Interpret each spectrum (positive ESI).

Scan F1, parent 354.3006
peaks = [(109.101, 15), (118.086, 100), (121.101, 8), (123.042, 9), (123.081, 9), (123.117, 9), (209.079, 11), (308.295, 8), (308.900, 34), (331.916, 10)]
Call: Likely formula C21H39NO3 ([M+H]+, ion C21H40NO3+). Class: Carboxylic acids and derivatives. tR 8.1 min.
Peak formulas, by exact mass: m/z 109.101 C8H13+; m/z 118.086 C5H12NO2+; m/z 121.101 C9H13+; m/z 123.081 C8H11O+; m/z 123.117 C9H15+; m/z 308.295 C20H38NO+ (CH2O2 lost)

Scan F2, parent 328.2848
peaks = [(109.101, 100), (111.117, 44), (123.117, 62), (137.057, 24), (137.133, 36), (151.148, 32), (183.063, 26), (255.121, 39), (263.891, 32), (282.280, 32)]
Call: Ion formula probably C19H38NO3+. tR 8.1 min.
Peak formulas, by exact mass: m/z 109.101 C8H13+; m/z 111.117 C8H15+; m/z 123.117 C9H15+; m/z 137.133 C10H17+; m/z 151.148 C11H19+; m/z 282.280 C18H36NO+ (CH2O2 lost)

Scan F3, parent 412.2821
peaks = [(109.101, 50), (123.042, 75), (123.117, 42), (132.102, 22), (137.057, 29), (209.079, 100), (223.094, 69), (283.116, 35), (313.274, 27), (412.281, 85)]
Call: Composition C24H39NNaO3+; not identified further. Class: Carboxylic acids and derivatives. Another ion of the same compound would help confirm this. tR 8.2 min.
Peak formulas, by exact mass: m/z 109.101 C8H13+; m/z 123.042 C5H8NaO2+; m/z 123.117 C9H15+; m/z 132.102 C6H14NO2+; m/z 137.057 C6H10NaO2+; m/z 313.274 C19H37O3+ (C5H2NNa lost); m/z 412.281 precursor

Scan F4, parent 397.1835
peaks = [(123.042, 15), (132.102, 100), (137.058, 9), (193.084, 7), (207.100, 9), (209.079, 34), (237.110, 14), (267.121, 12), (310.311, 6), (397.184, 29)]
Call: Composition C18H30NaO8+; not identified further. A better scan would help confirm this. tR 8.3 min.

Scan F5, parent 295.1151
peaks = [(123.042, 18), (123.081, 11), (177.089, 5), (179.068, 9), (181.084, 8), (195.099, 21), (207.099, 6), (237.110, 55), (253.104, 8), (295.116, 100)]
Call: Ion formula probably C13H20NaO6+. tR 8.3 min.
Peak formulas, by exact mass: m/z 123.042 C5H8NaO2+; m/z 123.081 C8H11O+; m/z 177.089 C9H14NaO2+; m/z 179.068 C8H12NaO3+; m/z 181.084 C8H14NaO3+; m/z 195.099 C9H16NaO3+; m/z 207.099 C10H16NaO3+ (C3H4O3 lost); m/z 237.110 C11H18NaO4+ (C2H2O2 lost); m/z 253.104 C11H18NaO5+ (C2H2O lost); m/z 295.116 precursor

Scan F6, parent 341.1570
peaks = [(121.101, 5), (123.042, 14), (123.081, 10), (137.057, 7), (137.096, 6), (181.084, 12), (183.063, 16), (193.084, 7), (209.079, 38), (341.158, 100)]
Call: Likely formula C15H26O7 ([M+Na]+, ion C15H26NaO7+). tR 8.3 min.
Peak formulas, by exact mass: m/z 121.101 C9H13+; m/z 123.042 C5H8NaO2+; m/z 123.081 C8H11O+; m/z 137.057 C6H10NaO2+; m/z 137.096 C9H13O+; m/z 181.084 C8H14NaO3+; m/z 183.063 C7H12NaO4+; m/z 193.084 C9H14NaO3+; m/z 209.079 C9H14NaO4+; m/z 341.158 precursor

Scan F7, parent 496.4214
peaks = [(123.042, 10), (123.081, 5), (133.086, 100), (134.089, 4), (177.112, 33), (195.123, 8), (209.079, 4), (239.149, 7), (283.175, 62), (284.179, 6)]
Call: [M+NH4]+ of C26H54O7; a weak lead is 3,6,9,12,15,18-Hexaoxadotriacontan-1-ol, CCCCCCCCCCCCCCOCCOCCOCCOCCOCCOCCO or something close to it. Class: Organooxygen compounds. tR 8.3 min.
Peak formulas, by exact mass: m/z 123.081 C8H11O+; m/z 195.123 C8H19O5+; m/z 239.149 C10H23O6+; m/z 283.175 C12H27O7+
Structure candidates for C26H54O7 [M+NH4]+, most likely first: 3,6,9,12,15,18-Hexaoxadotriacontan-1-ol, CCCCCCCCCCCCCCOCCOCCOCCOCCOCCOCCO: 0.43; CCCCCCCCCCCCC(C)OCCOCCOCCOCCOCCOCCO (in silico): 0.07; not listed: 0.50

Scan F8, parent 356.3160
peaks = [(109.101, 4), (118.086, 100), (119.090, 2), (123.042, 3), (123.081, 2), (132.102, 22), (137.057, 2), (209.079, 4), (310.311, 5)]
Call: [M+H]+ of C21H41NO3; probably N-Palmitoyl valine, CCCCCCCCCCCCCCCC(=O)NC(C(=O)O)C(C)C or a near isomer. Class: Carboxylic acids and derivatives. tR 8.3 min.
Peak formulas, by exact mass: m/z 118.086 C5H12NO2+; m/z 132.102 C6H14NO2+; m/z 310.311 C20H40NO+ (CH2O2 lost)
Structure candidates for C21H41NO3 [M+H]+, most likely first: N-Palmitoyl valine, CCCCCCCCCCCCCCCC(=O)NC(C(=O)O)C(C)C: 0.11; not listed: 0.89

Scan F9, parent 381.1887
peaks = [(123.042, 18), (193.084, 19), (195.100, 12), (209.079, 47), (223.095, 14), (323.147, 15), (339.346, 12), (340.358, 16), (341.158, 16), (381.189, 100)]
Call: Likely formula C18H30O7 ([M+Na]+, ion C18H30NaO7+). tR 8.5 min.
Peak formulas, by exact mass: m/z 123.042 C5H8NaO2+; m/z 193.084 C9H14NaO3+; m/z 195.100 C9H16NaO3+; m/z 209.079 C9H14NaO4+; m/z 223.095 C10H16NaO4+; m/z 323.147 C15H24NaO6+ (C3H6O lost); m/z 341.158 C15H26NaO7+ (C3H4 lost); m/z 381.189 precursor

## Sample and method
Organism: Streptomyces sp. OK210
Mass spectrometer: Q Exactive
Preparation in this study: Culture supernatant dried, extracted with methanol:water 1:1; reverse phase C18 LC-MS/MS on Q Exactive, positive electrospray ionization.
Extract: methanol-water (1:1)
Strain: Streptomyces sp. OK210
Material: culture supernatant
Method: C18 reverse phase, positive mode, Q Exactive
Medium: R2A
Project: Populus trees 153 microbial isolates
Accession: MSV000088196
